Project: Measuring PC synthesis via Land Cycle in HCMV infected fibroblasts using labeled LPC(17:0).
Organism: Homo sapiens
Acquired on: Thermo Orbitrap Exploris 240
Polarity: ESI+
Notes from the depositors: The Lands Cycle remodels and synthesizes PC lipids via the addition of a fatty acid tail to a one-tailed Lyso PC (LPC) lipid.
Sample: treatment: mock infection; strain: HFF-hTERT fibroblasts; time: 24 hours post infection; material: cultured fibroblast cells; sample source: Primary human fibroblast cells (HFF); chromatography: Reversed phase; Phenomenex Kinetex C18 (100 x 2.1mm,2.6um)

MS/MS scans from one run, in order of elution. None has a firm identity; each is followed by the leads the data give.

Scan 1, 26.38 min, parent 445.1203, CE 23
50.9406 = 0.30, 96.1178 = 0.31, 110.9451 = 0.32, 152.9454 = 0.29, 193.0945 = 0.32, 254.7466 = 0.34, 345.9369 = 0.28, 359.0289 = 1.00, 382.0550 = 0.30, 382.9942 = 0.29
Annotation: Likely siloxane background ion. A better scan would help confirm this.

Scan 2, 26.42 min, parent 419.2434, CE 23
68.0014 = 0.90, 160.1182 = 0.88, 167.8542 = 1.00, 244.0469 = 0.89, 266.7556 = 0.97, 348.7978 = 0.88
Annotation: Best ion formula, uncertain: C24H35O6+. Another ion of the same compound would help confirm this. Much of the strong signal is not assigned to this ion. The spectrum may be mixed.

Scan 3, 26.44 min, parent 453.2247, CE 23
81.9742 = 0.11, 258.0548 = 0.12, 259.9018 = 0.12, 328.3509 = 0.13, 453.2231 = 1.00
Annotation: Best ion formula, uncertain: C25H34NaO6+.

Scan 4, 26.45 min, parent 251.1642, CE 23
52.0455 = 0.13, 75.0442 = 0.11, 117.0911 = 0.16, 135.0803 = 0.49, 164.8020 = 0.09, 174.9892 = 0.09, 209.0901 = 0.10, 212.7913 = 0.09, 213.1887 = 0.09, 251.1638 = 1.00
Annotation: Best ion formula, uncertain: C15H23O3+. The spectrum may be mixed.
Peak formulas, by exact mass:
75.0442 C3H7O2+ (loss of C12H16O)
117.0911 C6H13O2+ (loss of C9H10O)
135.0803 C9H11O+ (loss of C6H12O2)
251.1638 C15H23O3+ (precursor)

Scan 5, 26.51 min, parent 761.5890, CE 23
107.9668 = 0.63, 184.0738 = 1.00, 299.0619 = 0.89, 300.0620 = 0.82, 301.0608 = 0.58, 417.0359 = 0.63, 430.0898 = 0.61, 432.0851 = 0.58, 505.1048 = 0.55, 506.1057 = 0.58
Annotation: Best ion formula, uncertain: C42H83NO8P+. What was isolated is the M+1 isotope of that ion. The spectrum may be mixed.

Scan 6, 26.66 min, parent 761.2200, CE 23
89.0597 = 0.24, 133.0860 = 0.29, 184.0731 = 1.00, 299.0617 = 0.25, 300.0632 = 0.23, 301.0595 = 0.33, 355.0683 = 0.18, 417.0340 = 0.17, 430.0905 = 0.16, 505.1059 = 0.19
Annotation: No confident match or formula. The spectrum may be mixed.

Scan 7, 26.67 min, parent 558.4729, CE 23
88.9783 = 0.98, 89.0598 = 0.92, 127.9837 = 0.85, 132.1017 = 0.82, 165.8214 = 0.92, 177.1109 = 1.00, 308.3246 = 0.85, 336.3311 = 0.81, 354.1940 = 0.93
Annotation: Best ion formula, uncertain: C32H64NO6+. A better scan would help confirm this. Much of the strong signal is not assigned to this ion.

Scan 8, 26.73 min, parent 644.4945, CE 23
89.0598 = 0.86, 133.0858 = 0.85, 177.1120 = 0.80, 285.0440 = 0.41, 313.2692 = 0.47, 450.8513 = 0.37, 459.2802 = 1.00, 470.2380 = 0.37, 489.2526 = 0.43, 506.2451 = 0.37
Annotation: Tentatively CCCCCCCCCCCCOCCOCCOCCOCCOCCOCCOCCOCCOCCOCCO or a related isomer (C32H66O11, [M+NH4]+).
Chance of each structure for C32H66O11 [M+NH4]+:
CCCCCCCCCCCCOCCOCCOCCOCCOCCOCCOCCOCCOCCOCCO, p=66%
not listed, p=34%
Peak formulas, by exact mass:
89.0598 C4H9O2+
133.0858 C6H13O3+
177.1120 C8H17O4+
459.2802 C20H43O11+ (loss of C12H27N)

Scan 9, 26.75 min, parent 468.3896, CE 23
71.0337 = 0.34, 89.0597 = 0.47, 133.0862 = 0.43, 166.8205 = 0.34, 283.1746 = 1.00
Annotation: Tentatively Hexaethylene glycol monododecyl ether, CCCCCCCCCCCCOCCOCCOCCOCCOCCOCCO or a related isomer (C24H50O7, [M+NH4]+).
Chance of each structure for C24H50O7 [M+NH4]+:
Hexaethylene glycol monododecyl ether, CCCCCCCCCCCCOCCOCCOCCOCCOCCOCCO, p=40%
CC(C)CC(C)CC(CC(C)C)OCCOCCOCCOCCOCCOCCO, p=3%
not listed, p=57%
Peak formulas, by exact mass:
283.1746 C12H27O7+ (loss of C12H27N)

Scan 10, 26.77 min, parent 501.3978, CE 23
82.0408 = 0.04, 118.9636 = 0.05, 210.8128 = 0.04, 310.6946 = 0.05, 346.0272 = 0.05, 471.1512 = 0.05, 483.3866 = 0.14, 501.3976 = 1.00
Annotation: Best ion formula, uncertain: C28H54NO6+. What was isolated is the M+1 isotope of that ion.

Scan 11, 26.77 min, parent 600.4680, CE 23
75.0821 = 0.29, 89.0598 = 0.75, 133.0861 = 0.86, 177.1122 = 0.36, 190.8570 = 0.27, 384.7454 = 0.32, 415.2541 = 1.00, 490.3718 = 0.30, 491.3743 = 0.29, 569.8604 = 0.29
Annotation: Tentatively Polidocanol, CCCCCCCCCCCCOCCOCCOCCOCCOCCOCCOCCOCCOCCO or a related isomer (C30H62O10, [M+NH4]+).
Chance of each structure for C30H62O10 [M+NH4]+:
Polidocanol, CCCCCCCCCCCCOCCOCCOCCOCCOCCOCCOCCOCCOCCO, p=66%
not listed, p=34%
Peak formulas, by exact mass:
89.0598 C4H9O2+
133.0861 C6H13O3+
177.1122 C8H17O4+
415.2541 C18H39O10+ (loss of C12H27N)

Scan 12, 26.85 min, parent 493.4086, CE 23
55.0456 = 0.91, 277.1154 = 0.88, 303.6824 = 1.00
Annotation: Best ion formula, uncertain: C30H54NO4+. What was isolated is the M+1 isotope of that ion.

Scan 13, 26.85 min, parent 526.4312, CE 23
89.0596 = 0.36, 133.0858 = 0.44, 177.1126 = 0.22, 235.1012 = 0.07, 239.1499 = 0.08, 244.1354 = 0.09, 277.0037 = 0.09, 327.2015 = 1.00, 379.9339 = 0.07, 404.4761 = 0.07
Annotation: C27H60NO8+; most likely C27H56O8 as [M+NH4]+. No structure assigned.
Peak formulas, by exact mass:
327.2015 C14H31O8+ (loss of C13H29N)

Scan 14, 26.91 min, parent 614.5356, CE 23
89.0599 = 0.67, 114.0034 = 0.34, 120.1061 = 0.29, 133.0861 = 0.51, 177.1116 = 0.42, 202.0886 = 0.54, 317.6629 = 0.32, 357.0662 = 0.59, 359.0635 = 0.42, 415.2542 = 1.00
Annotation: Best ion formula, uncertain: C36H72NO6+. A better scan would help confirm this. Much of the strong signal is not assigned to this ion. The spectrum may be mixed.

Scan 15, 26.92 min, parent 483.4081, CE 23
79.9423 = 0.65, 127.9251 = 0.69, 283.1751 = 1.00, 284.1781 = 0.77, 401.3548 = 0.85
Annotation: Best ion formula, uncertain: C25H56NO7+. What was isolated is the M+1 isotope of that ion. The spectrum may be mixed.
